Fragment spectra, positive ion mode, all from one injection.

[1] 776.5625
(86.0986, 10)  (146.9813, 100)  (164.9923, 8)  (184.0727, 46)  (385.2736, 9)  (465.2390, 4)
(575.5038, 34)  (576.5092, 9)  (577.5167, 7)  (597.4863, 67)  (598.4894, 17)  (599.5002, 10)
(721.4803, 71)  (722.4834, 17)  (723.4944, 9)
Tentative composition C45H79NO7P+. Much of the strong signal is not assigned to this ion. Eluted at 9.6 min.

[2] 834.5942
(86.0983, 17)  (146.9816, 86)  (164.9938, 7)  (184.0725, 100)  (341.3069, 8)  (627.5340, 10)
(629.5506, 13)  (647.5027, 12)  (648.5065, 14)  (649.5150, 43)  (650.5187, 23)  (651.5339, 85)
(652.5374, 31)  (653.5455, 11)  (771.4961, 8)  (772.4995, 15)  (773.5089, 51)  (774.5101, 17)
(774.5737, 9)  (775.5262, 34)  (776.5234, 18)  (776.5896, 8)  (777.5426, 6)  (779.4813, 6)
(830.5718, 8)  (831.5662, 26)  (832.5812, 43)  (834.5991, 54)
A weak lead: PC 40:7, C48H82NO8P, [M+H]+. The selected precursor is its M+2 isotope peak. (p = 0.61). Eluted at 9.6 min.

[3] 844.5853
(86.0957, 3) [C5H12N+]  (117.0888, 2)  (146.9813, 6)  (184.0730, 30)  (185.0757, 4)  (597.4934, 3)
(663.5022, 7)  (665.5132, 5)  (721.4850, 3)  (780.4949, 2)  (780.5520, 6) [C44H79NO8P+ loss of C5H4]  (783.5247, 2)
(787.4805, 4)  (788.5018, 3)  (789.5125, 5)  (825.5900, 2)  (841.5861, 4)  (842.5993, 4)
(844.5857, 100) [C49H83NO8P+ (precursor)]
Tentative composition C49H83NO8P+. Eluted at 10.0 min.

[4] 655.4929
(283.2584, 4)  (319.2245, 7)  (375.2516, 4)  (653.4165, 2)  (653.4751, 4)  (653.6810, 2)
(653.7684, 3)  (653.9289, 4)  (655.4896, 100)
Tentative composition C39H68NaO6+. This scan alone may not settle the call. Eluted at 9.9 min.

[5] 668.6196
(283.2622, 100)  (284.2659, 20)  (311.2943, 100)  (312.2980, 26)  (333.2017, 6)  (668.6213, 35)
Formula candidates: C41H82NO5+, score 0.85. If C41H82NO5+: fragment formulas: 311.2943 C20H39O2+, 283.2622 C18H35O2+. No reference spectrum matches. Eluted at 10.1 min.

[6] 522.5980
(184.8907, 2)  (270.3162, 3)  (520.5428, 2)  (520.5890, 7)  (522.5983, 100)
Ion formula C36H76N+; adduct and structure open. Eluted at 10.1 min.

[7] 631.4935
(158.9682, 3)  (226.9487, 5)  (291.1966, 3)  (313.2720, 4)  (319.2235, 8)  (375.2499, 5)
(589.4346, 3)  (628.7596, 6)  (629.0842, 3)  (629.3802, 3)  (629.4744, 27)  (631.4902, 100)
Ion formula C37H68NaO6+; adduct and structure open. Eluted at 10.2 min.

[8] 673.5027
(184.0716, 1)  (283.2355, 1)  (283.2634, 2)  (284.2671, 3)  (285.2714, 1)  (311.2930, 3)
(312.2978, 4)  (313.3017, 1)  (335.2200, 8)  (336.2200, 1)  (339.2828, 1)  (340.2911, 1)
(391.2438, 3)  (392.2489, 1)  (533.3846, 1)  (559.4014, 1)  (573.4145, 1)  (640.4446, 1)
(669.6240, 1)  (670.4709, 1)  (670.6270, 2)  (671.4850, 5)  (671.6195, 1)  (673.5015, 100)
Tentative composition C39H70NaO7+. This scan alone may not settle the call. Eluted at 9.9 min.

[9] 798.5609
(86.0977, 7)  (146.9814, 28)  (162.9542, 4)  (184.0725, 100)  (185.0748, 5)  (599.4991, 6)
(613.4808, 9)  (615.4983, 6) [C39H67O5+]  (621.4874, 5)  (625.5167, 5)  (723.4937, 7) [C41H72O8P+ loss of C3H9NO]  (737.4735, 7)
(739.4819, 8)  (749.5089, 6) [C43H74O8P+ loss of CH7NO]  (780.5532, 7) [C44H79NO8P+ loss of H2O]  (781.5496, 5)  (782.5657, 11)  (783.5699, 5)
(795.5321, 5)  (795.8569, 5)  (796.5419, 6)  (798.5590, 13) [C44H81NO9P+ (precursor)]
A weak lead: PC 36:4;O, C44H80NO9P, [M+H]+. (p = 0.69). Eluted at 9.5 min.

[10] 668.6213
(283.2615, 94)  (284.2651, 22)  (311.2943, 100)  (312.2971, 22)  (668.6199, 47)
Tentative composition C41H82NO5+. This scan alone may not settle the call. Eluted at 9.6 min.

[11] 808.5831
(86.0981, 12)  (146.9816, 100) [C2H5NaO4P+]  (164.9924, 5) [C2H7NaO5P+]  (184.0725, 45)  (601.5182, 12)  (602.5248, 5)
(603.5352, 14)  (604.5444, 6)  (623.5036, 27)  (624.5070, 16) [C35H72NNaO4P+]  (625.5182, 38)  (626.5201, 16)
(627.5243, 5)  (747.4937, 24)  (748.4994, 12)  (749.5112, 46) [C41H75NaO8P+ loss of C3H9N]  (750.5123, 19)  (751.5184, 5)
(806.5706, 44)  (808.5822, 59) [C44H84NNaO8P+ (precursor)]
Ion formula C44H84NNaO8P+; adduct and structure open. This scan alone may not settle the call. (p = 0.90). Eluted at 10.1 min.

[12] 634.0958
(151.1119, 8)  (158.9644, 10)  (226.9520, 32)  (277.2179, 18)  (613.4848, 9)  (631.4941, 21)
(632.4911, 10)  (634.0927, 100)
Likely inorganic or metal-containing ion. This scan alone may not settle the call. (p = 0.78). Eluted at 10.0 min.

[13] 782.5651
(86.0988, 4)  (146.9814, 33)  (164.0079, 8)  (184.0729, 100)  (185.0752, 4)  (575.5036, 9) [C37H67O4+]
(577.5114, 6)  (597.4858, 17)  (598.4901, 5)  (599.4996, 10)  (600.5062, 5)  (645.4865, 13)
(721.4767, 13)  (722.4828, 6)  (723.4933, 11) [C41H72O8P+ loss of C3H9N]  (724.4972, 6)  (743.4631, 7)  (780.5504, 22)
(782.5671, 21) [C44H81NO8P+ (precursor)]
Tentative composition C44H81NO8P+. (p = 0.70). Eluted at 10.2 min.

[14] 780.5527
(86.0980, 12)  (146.9815, 100) [C2H5NaO4P+]  (164.9918, 7) [C2H7NaO5P+]  (184.0726, 62)  (575.5044, 21)  (576.5069, 8)
(577.5189, 18)  (578.5251, 6)  (597.4865, 43)  (598.4891, 17)  (599.5006, 32)  (600.5035, 10)
(721.4790, 45) [C39H71NaO8P+ loss of C3H9N]  (722.4821, 20)  (723.4941, 35) [C39H73NaO8P+ loss of C3H7N]  (724.4976, 12)  (780.5526, 67) [C42H80NNaO8P+ (precursor)]
A weak lead: PC 34:2, C42H80NO8P, [M+Na]+. (p = 0.52). Eluted at 9.5 min.

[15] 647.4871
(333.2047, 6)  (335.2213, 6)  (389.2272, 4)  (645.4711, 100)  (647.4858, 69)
Tentative composition C37H68NaO7+. Eluted at 9.9 min.

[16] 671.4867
(283.2625, 100) [C18H35O2+]  (284.2657, 17)  (285.2693, 4)  (311.2940, 95) [C20H39O2+]  (312.2972, 22)  (333.2003, 7)
(668.6210, 39)  (669.6248, 20)  (671.4865, 73) [C39H68NaO7+ (precursor)]
Tentative composition C39H68NaO7+. This scan alone may not settle the call. (p = 0.74). Eluted at 9.9 min.

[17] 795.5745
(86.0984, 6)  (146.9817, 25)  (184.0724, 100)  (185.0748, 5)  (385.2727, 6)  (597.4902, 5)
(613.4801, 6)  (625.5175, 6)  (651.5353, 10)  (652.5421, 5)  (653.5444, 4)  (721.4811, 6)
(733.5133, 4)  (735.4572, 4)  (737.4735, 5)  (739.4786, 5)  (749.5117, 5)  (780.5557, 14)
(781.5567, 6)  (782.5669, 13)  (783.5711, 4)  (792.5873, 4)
Tentative composition C45H81NO8P+. Eluted at 9.4 min.

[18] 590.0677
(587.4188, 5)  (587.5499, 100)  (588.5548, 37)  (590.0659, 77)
Likely inorganic or metal-containing ion. This scan alone may not settle the call. (p = 0.78). Eluted at 10.2 min.

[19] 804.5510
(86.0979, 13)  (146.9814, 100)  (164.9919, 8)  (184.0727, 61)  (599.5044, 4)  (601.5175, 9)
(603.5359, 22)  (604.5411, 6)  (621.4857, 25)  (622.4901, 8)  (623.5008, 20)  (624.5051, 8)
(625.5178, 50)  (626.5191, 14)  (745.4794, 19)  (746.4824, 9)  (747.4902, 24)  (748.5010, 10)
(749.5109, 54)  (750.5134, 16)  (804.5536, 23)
Tentative composition C46H79NO8P+. This scan alone may not settle the call. Eluted at 9.5 min.

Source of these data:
Sample origin: Mus musculus
Instrument: impact
Preparation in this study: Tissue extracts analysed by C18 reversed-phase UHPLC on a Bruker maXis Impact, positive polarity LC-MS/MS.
Method: C18 RP-UHPLC positive maXis Impact
Treatment: Candida colonization
Material: uterus
